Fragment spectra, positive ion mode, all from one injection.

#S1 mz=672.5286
57.070 434 C4H9+
69.070 52 C5H9+
71.086 545 C5H11+
73.065 66 C4H9O+
83.086 65 C6H11+
85.101 317 C6H13+
87.044 100 C4H7O2+
89.060 999 C4H9O2+
99.117 53 C7H15+
103.039 178 C4H7O3+
117.091 72 C6H13O2+
133.086 596 C6H13O3+
177.112 188 C8H17O4+
221.138 33
Result: [M+NH4]+ of C34H70O11; a weak lead is CCCCCCCCCCCCCCOCCOCCOCCOCCOCCOCCOCCOCCOCCOCCO or something close to it. Confidence 0.59. It comes off at 7.2 min.
Ranked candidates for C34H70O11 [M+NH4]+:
CCCCCCCCCCCCCCOCCOCCOCCOCCOCCOCCOCCOCCOCCOCCO 59%
other 41%

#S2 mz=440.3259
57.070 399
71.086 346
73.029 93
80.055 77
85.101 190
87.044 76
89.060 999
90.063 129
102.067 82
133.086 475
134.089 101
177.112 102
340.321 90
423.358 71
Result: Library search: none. Formula: undetermined. Fragments with one fitting formula: 133.086 C6H13O3+, 89.060 C4H9O2+, 87.044 C4H7O2+, 85.101 C6H13+, 73.029 C3H5O2+, 71.086 C5H11+, 57.070 C4H9+. It comes off at 7.2 min.

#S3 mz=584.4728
57.070 464 C4H9+
69.070 46 C5H9+
71.086 590 C5H11+
73.065 50 C4H9O+
83.086 51 C6H11+
85.101 371 C6H13+
87.044 99 C4H7O2+
89.060 999 C4H9O2+
99.117 46 C7H15+
103.039 301 C4H7O3+
117.091 54 C6H13O2+
133.086 556 C6H13O3+
177.112 166 C8H17O4+
371.226 51 C16H35O9+
Result: [M+NH4]+ of C30H62O9; a weak lead is CCCCCCCCCCCCCCOCCOCCOCCOCCOCCOCCOCCOCCO or something close to it. Confidence 0.51. It comes off at 7.2 min.
Ranked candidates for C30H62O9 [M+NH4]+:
CCCCCCCCCCCCCCOCCOCCOCCOCCOCCOCCOCCOCCO 51%
other 49%

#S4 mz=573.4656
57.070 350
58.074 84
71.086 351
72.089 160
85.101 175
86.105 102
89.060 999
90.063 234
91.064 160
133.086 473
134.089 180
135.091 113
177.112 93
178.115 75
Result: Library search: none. Formula: undetermined. Fragments with one fitting formula: 133.086 C6H13O3+, 89.060 C4H9O2+, 85.101 C6H13+, 71.086 C5H11+, 57.070 C4H9+. It comes off at 7.2 min.

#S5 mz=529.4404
57.070 328 C4H9+
58.074 114
71.086 341 C5H11+
72.089 128
85.101 205 C6H13+
86.104 61
89.060 999 C4H9O2+
90.063 345
91.064 155
133.086 475 C6H13O3+
134.089 240
135.091 174
177.112 70 C8H17O4+
179.117 65 C10H15N2O+
Result: Best ion formula, uncertain: C26H61N2O8+. Another ion of the same compound would help confirm this. Confidence 0.53. It comes off at 7.3 min.

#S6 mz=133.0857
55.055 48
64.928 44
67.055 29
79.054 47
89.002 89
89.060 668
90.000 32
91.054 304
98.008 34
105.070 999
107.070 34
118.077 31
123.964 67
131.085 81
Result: Ion formula C6H13O3+; adduct and structure open. May be an in-source fragment. It comes off at 7.3 min.

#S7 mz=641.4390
57.070 260 C4H9+
71.086 283 C5H11+
81.070 66 C6H9+
85.101 187 C6H13+
87.044 93 C4H7O2+
89.060 999
95.085 93 C7H11+
107.085 91 C8H11+
109.101 83 C8H13+
133.086 473
137.132 74 C10H17+
155.143 92 C10H19O+
177.112 107
253.195 66 C19H25+
Result: Best ion formula, uncertain: C39H61O7+. Another ion of the same compound would help confirm this. Confidence 0.60. It comes off at 7.3 min.

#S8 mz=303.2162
57.070 105 C4H9+
71.013 160 C3H3O2+
89.023 999 C3H5O3+
145.086 223 C7H13O3+
Result: [M+H]+ of C16H30O5; best candidate, uncertain: dibutyl 2-butoxybutanedioate, CCCCOC(=O)CC(OCCCC)C(=O)OCCCC. Confidence 0.60. It comes off at 7.3 min.
Ranked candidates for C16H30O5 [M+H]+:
dibutyl 2-butoxybutanedioate, CCCCOC(=O)CC(OCCCC)C(=O)OCCCC 60%
bis(2-methylpropyl) 2-(2-methylpropoxy)butanedioate, CC(C)COC(=O)CC(OCC(C)C)C(=O)OCC(C)C 9%
other 31%

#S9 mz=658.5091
57.070 262 C4H9+
71.086 250 C5H11+
73.065 54 C4H9O+
85.101 181 C6H13+
87.044 73 C4H7O2+
89.060 999 C4H9O2+
97.101 20
99.117 28
117.091 51 C6H13O2+
131.070 21
133.086 478 C6H13O3+
177.112 122 C8H17O4+
183.210 29
221.138 23
Result: [M+NH4]+ of C33H68O11; a weak lead is C13-Alcohol-10-ethoxylate, CCCCCCCCCCCCCOCCOCCOCCOCCOCCOCCOCCOCCOCCOCCO or something close to it. Confidence 0.53. It comes off at 7.3 min.
Ranked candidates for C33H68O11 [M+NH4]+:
C13-Alcohol-10-ethoxylate, CCCCCCCCCCCCCOCCOCCOCCOCCOCCOCCOCCOCCOCCOCCO 38%
CC(C)CCCCCCCCCCOCCOCCOCCOCCOCCOCCOCCOCCOCCOCCO 4%
other 58%

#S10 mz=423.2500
57.070 22
134.984 32
152.995 195 C3H6O5P+
162.979 210 C4H4O5P+
180.989 999 C4H6O6P+
199.000 51 C4H8O7P+
237.052 106 C8H14O6P+
293.115 26
311.125 31
Result: [M+H]+ of C20H39O7P; best candidate, uncertain: dibutyl 2-dibutoxyphosphorylbutanedioate, CCCCOC(=O)CC(C(=O)OCCCC)P(=O)(OCCCC)OCCCC. Confidence 0.63. It comes off at 7.3 min.
Ranked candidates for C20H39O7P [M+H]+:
dibutyl 2-dibutoxyphosphorylbutanedioate, CCCCOC(=O)CC(C(=O)OCCCC)P(=O)(OCCCC)OCCCC 63%
other 37%

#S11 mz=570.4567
57.070 265 C4H9+
71.086 284 C5H11+
73.065 38
85.101 189 C6H13+
87.044 48 C4H7O2+
89.060 999 C4H9O2+
99.117 38
113.132 27
117.091 37
133.086 605 C6H13O3+
177.112 158 C8H17O4+
183.210 34
221.138 29
371.228 81 C16H35O9+
Result: [M+NH4]+ of C29H60O9; a weak lead is CCCCCCCCCCCCCOCCOCCOCCOCCOCCOCCOCCOCCO or something close to it. Class: Organooxygen compounds. Confidence 0.52. It comes off at 7.3 min.
Ranked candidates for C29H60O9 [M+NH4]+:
CCCCCCCCCCCCCOCCOCCOCCOCCOCCOCCOCCOCCO 41%
CC(C)CCCCCCCCCCOCCOCCOCCOCCOCCOCCOCCOCCO 10%
other 49%

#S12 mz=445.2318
177.028 71 C4H11NaO4P+
179.068 277 C8H12NaO3+
231.039 35 C7H13NaO5P+
233.091 15 C8H19NaO4P+
259.034 245 C8H13NaO6P+
277.045 18 C8H15NaO7P+
287.101 83 C11H21NaO5P+
315.096 285 C12H21NaO6P+
333.107 85 C12H23NaO7P+
343.165 104 C15H29NaO5P+
345.180 25 C15H31NaO5P+
371.159 62 C16H29NaO6P+
389.170 227 C16H31NaO7P+
445.233 999 C20H39NaO7P+ (precursor)
Result: [M+Na]+ of C20H39O7P; best candidate, uncertain: dibutyl 2-dibutoxyphosphorylbutanedioate, CCCCOC(=O)CC(C(=O)OCCCC)P(=O)(OCCCC)OCCCC. Confidence 0.54. It comes off at 7.3 min.
Ranked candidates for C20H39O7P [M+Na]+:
dibutyl 2-dibutoxyphosphorylbutanedioate, CCCCOC(=O)CC(C(=O)OCCCC)P(=O)(OCCCC)OCCCC 54%
CC(C)COC(=O)CC(C(=O)OCC(C)C)P(=O)(OCC(C)C)OCC(C)C (in silico) 6%
other 40%

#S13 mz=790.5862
57.070 224 C4H9+
69.070 23
71.086 185 C5H11+
73.065 49 C4H9O+
85.101 149 C6H13+
87.044 143 C4H7O2+
89.060 999 C4H9O2+
99.116 21
107.070 43 C4H11O3+
117.091 61 C6H13O2+
131.070 41 C6H11O3+
133.086 451 C6H13O3+
177.112 121 C8H17O4+
183.211 30
Result: C39H84NO14+; most likely C39H80O14 as [M+NH4]+. No structure assigned. Confidence 0.89. It comes off at 7.3 min.
Ranked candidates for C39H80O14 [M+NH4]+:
CCCCCCCCCCCCCOCCOCCOCCOCCOCCOCCOCCOCCOCCOCCOCCOCCOCCO 26%
CC(C)CCCCCCCCCCOCCOCCOCCOCCOCCOCCOCCOCCOCCOCCOCCOCCOCCO 5%
other 69%

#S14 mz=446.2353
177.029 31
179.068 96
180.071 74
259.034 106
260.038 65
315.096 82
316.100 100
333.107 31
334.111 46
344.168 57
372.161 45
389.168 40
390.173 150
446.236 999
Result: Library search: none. Formula: undetermined. Neutral losses: C4H8 to 390.173. It comes off at 7.3 min.

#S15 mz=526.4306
57.070 271 C4H9+
71.086 261 C5H11+
73.065 33
85.101 189 C6H13+
87.044 33
89.060 999
99.117 31
117.091 26
133.086 612
177.112 143
183.211 31
283.175 22
327.201 123 C14H31O8+
509.404 29
Result: [M+NH4]+ of C27H56O8; a weak lead is CCCCCCCCCCCCCOCCOCCOCCOCCOCCOCCOCCO or something close to it. Confidence 0.70. It comes off at 7.3 min.
Ranked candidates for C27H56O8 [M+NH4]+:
CCCCCCCCCCCCCOCCOCCOCCOCCOCCOCCOCCO 70%
CC(C)CCCCCCCCCCOCCOCCOCCOCCOCCOCCOCCO 4%
other 26%

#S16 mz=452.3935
57.070 547 C4H9+
71.086 652 C5H11+
85.101 468 C6H13+
87.044 51 C4H7O2+
89.060 999
99.117 56 C7H15+
103.039 135 C4H7O3+
131.070 47 C6H11O3+
133.086 725
151.097 49 C6H15O4+
177.112 127
207.123 51 C9H19O5+
239.149 419 C10H23O6+
435.368 251 C24H51O6+
Result: [M+NH4]+ of C24H50O6; a weak lead is CCCCCCCCCCCCCCOCCOCCOCCOCCOCCO or something close to it. Confidence 0.56. It comes off at 7.4 min.
Ranked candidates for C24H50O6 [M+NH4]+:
CCCCCCCCCCCCCCOCCOCCOCCOCCOCCO 56%
other 44%

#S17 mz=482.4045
57.070 237 C4H9+
71.086 247 C5H11+
73.065 23
85.101 151 C6H13+
89.060 999
99.117 28
133.086 599
177.112 146
183.211 22
195.123 34
239.149 32
283.175 260 C12H27O7+
465.379 48 C25H53O7+
Result: C25H56NO7+; most likely C25H52O7 as [M+NH4]+. No structure assigned. Class: Organooxygen compounds. Confidence 0.89. It comes off at 7.4 min.
Ranked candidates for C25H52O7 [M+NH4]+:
CCCCCCCCCCCCCOCCOCCOCCOCCOCCOCCO 28%
CCCCCCCCCCCC(C)OCCOCCOCCOCCOCCOCCO (in silico) 6%
other 66%

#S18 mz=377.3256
57.070 356 C4H9+
71.086 314 C5H11+
85.101 215 C6H13+
86.060 50
89.060 999
107.070 59 C4H11O3+
133.086 352
145.101 29
151.096 58 C6H15O4+
177.112 52
195.122 306 C8H19O5+
Result: [M+H]+ of C21H44O5; a weak lead is 2-[2-[2-(2-tridecoxyethoxy)ethoxy]ethoxy]ethanol, CCCCCCCCCCCCCOCCOCCOCCOCCO or something close to it. Class: Organooxygen compounds. Confidence 0.58. It comes off at 7.4 min.
Ranked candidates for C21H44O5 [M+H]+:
2-[2-[2-(2-tridecoxyethoxy)ethoxy]ethoxy]ethanol, CCCCCCCCCCCCCOCCOCCOCCOCCO 58%
other 42%

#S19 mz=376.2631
57.070 36
71.086 41 C5H11+
86.060 999 C4H8NO+
89.060 93
117.070 53 C9H9+
119.085 303 C9H11+
131.085 41 C10H11+
133.086 44
145.101 778 C11H13+
159.117 269 C12H15+
185.132 61 C14H17+
195.122 49
230.153 71 C15H20NO+
376.263 172 C26H34NO+ (precursor)
Result: Best ion formula, uncertain: C26H34NO+. Confidence 0.58. It comes off at 7.4 min.

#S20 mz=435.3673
57.070 587 C4H9+
60.056 139
69.070 52 C5H9+
71.086 650 C5H11+
83.085 58 C6H11+
85.101 411 C6H13+
89.060 999
99.117 40 C7H15+
103.039 59 C4H7O3+
133.086 549
151.096 33
177.112 78
195.122 30
239.149 154 C10H23O6+
Result: [M+H]+ of C24H50O6; a weak lead is CCCCCCCCCCCCCCOCCOCCOCCOCCOCCO or something close to it. Confidence 0.53. It comes off at 7.4 min.
Ranked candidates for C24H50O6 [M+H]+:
CCCCCCCCCCCCCCOCCOCCOCCOCCOCCO 53%
other 47%

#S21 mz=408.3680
57.070 655 C4H9+
59.050 87 C3H7O+
71.086 652 C5H11+
85.101 492 C6H13+
87.044 170 C4H7O2+
89.060 999
103.039 158 C4H7O3+
107.070 100 C4H11O3+
133.086 487
151.096 83 C6H15O4+
163.096 239 C7H15O4+
177.112 108
195.123 628 C8H19O5+
391.342 331 C22H47O5+
Result: [M+NH4]+ of C22H46O5; a weak lead is 2-[2-[2-(2-tetradecoxyethoxy)ethoxy]ethoxy]ethanol, CCCCCCCCCCCCCCOCCOCCOCCOCCO or something close to it. Class: Organooxygen compounds. Confidence 0.68. It comes off at 7.4 min.
Ranked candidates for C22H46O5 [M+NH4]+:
2-[2-[2-(2-tetradecoxyethoxy)ethoxy]ethoxy]ethanol, CCCCCCCCCCCCCCOCCOCCOCCOCCO 68%
other 32%

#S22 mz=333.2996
57.070 363 C4H9+
71.086 365 C5H11+
85.101 204 C6H13+
89.060 999
107.070 61 C4H11O3+
133.086 153
151.096 315 C6H15O4+
Result: [M+H]+ of C19H40O4; a weak lead is 2-[2-(2-tridecoxyethoxy)ethoxy]ethanol, CCCCCCCCCCCCCOCCOCCOCCO or something close to it. Confidence 0.65. It comes off at 7.5 min.
Ranked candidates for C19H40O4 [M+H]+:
2-[2-(2-tridecoxyethoxy)ethoxy]ethanol, CCCCCCCCCCCCCOCCOCCOCCO 65%
2-[2-[2-(11-methyldodecoxy)ethoxy]ethoxy]ethanol, CC(C)CCCCCCCCCCOCCOCCOCCO 4%
other 31%

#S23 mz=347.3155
57.070 999 C4H9+
71.086 976 C5H11+
81.070 36
83.086 29
85.101 609 C6H13+
89.060 867
95.086 34
99.117 36
103.039 29
107.070 61 C4H11O3+
107.085 26
121.101 25
133.086 172
151.096 405 C6H15O4+
Result: [M+H]+ of C20H42O4; probably 2-[2-(2-tetradecoxyethoxy)ethoxy]ethanol, CCCCCCCCCCCCCCOCCOCCOCCO or a near isomer. Confidence 0.70. It comes off at 7.5 min.
Ranked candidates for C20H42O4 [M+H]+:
2-[2-(2-tetradecoxyethoxy)ethoxy]ethanol, CCCCCCCCCCCCCCOCCOCCOCCO 70%
other 30%

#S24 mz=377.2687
57.070 316 C4H9+
71.086 280 C5H11+
85.101 186 C6H13+
89.060 999
99.117 22
107.070 67 C4H11O3+
133.086 407
151.096 63 C6H15O4+
177.112 65
195.122 298
377.268 25 C23H37O4+ (precursor)
Result: Best ion formula, uncertain: C23H37O4+. This scan alone may not settle the call. Confidence 0.77. It comes off at 7.5 min.

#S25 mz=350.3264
57.070 262 C4H9+
71.086 289 C5H11+
85.101 194 C6H13+
88.112 53
89.060 999
97.101 27
107.070 79 C4H11O3+
133.086 171
151.096 889 C6H15O4+
333.300 69 C19H41O4+
Result: [M+NH4]+ of C19H40O4; a weak lead is 2-[2-(2-tridecoxyethoxy)ethoxy]ethanol, CCCCCCCCCCCCCOCCOCCOCCO or something close to it. Confidence 0.58. It comes off at 7.5 min.
Ranked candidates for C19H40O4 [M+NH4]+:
2-[2-(2-tridecoxyethoxy)ethoxy]ethanol, CCCCCCCCCCCCCOCCOCCOCCO 58%
2-[2-[2-(11-methyldodecoxy)ethoxy]ethoxy]ethanol, CC(C)CCCCCCCCCCOCCOCCOCCO 7%
other 35%

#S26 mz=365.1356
57.070 88 C4H9+
67.054 40 C5H7+
69.070 54 C5H9+
71.086 92 C5H11+
81.070 51 C6H9+
85.101 63 C6H13+
89.060 109
95.086 53 C7H11+
107.085 51 C8H11+
121.101 72 C9H13+
151.096 69 C6H15O4+
319.227 139
347.259 68
365.136 999 C20H22NaO5+ (precursor)
Result: C20H22NaO5+; most likely C20H22O5 as [M+Na]+. No structure assigned. This scan alone may not settle the call. Confidence 0.72. It comes off at 7.5 min.

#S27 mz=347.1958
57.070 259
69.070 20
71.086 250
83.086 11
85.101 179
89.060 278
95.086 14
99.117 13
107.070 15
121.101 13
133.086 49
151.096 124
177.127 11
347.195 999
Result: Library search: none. Tentative formulas, best first: C19H27N2O4+ 0.48. Fragments with one fitting formula: 151.096 C6H15O4+, 133.086 C6H13O3+, 107.070 C4H11O3+, 89.060 C4H9O2+, 85.101 C6H13+, 71.086 C5H11+, 69.070 C5H9+, 57.070 C4H9+. It comes off at 7.5 min.

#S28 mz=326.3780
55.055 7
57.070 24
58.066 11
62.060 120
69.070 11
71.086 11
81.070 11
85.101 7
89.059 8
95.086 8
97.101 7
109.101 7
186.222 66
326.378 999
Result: Ion formula C22H48N+; adduct and structure open. It comes off at 7.5 min.

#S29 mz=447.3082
57.070 60 C4H9+
60.056 188
81.070 87 C6H9+
89.060 111
93.070 61 C7H9+
121.101 73 C9H13+
133.086 63
149.057 113 C7H10NaO2+
159.116 72 C12H15+
266.053 63
321.240 427 C18H34NaO3+
329.316 54
374.080 60
447.309 999 C25H44NaO5+ (precursor)
Result: C25H44NaO5+; most likely C25H44O5 as [M+Na]+. No structure assigned. This scan alone may not settle the call. Confidence 0.71. It comes off at 7.5 min.

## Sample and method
Source given for the study: environmental samples
Acquired on: Q Exactive
Method: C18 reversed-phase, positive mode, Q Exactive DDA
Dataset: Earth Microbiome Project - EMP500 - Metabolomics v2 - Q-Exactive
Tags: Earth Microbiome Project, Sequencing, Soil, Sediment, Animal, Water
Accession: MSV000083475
